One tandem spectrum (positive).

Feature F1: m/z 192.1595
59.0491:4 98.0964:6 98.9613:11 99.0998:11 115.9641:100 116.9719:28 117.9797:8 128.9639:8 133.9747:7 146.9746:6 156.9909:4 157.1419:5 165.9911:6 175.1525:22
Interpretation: Composition C9H22NO3+; not identified further. A better scan would help confirm this. Much of the strong signal is not assigned to this ion. RT = 120 s Collision energy 35.

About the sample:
Source: Homo sapiens
Instrument: Thermo Orbitrap Fusion Lumos Tribrid
Clinical group: leukemia
Method: HILIC positive mode
Material: pre-infusion CD19 CAR-T cells
Run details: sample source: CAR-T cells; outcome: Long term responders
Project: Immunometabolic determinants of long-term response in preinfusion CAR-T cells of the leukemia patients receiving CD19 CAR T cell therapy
